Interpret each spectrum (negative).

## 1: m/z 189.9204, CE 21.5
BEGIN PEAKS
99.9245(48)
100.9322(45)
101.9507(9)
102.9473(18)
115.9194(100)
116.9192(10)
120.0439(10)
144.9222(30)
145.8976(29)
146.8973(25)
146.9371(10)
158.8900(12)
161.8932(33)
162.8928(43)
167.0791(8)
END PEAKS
Reads as inorganic or metal-containing ion. Confidence 0.80. Observed at 22.2 min.

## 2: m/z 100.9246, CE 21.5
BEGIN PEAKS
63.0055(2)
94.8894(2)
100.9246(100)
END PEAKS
Reads as inorganic or metal-containing ion. This scan alone may not settle the call. Confidence 0.78. The spectrum may be mixed. Observed at 22.2 min.

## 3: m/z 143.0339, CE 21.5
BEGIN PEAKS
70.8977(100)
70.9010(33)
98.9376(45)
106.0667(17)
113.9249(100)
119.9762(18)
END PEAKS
Reads as inorganic or metal-containing ion. This scan alone may not settle the call. Confidence 0.78. The spectrum may be mixed. Observed at 22.2 min.

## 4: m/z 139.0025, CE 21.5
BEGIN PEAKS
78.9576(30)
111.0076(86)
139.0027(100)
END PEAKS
Reads as inorganic or metal-containing ion. This scan alone may not settle the call. Confidence 0.78. Observed at 22.2 min.

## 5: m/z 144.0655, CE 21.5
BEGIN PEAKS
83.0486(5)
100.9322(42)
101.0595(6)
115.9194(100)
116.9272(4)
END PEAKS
Reads as inorganic or metal-containing ion. Confidence 0.80. Observed at 22.2 min.

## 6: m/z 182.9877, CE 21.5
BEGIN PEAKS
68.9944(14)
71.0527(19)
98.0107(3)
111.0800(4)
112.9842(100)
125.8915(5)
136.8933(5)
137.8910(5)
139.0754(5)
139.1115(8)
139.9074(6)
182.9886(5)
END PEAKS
Reads as inorganic or metal-containing ion. This scan alone may not settle the call. Confidence 0.78. The spectrum may be mixed. Observed at 22.2 min.

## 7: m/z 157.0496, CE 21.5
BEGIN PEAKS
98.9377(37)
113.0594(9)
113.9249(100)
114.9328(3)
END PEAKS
Reads as inorganic or metal-containing ion. Confidence 0.80. The spectrum may be mixed. Observed at 22.2 min.

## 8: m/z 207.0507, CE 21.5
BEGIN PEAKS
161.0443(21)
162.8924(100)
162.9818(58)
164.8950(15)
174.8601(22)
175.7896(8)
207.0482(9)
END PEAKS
Reads as inorganic or metal-containing ion. Confidence 0.80. The spectrum may be mixed. Observed at 22.2 min.

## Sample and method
Source: Solanum lycopersicum
MS platform: Thermo Q Exactive Plus Orbitrap
Preparation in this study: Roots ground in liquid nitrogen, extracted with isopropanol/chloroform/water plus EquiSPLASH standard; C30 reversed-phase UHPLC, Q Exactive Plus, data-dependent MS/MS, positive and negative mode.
Strain: Moneymaker
Treatment: control (no waterlogging)
Method: C30 reversed phase, negative mode
Extract: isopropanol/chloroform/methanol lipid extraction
Material: roots
Study: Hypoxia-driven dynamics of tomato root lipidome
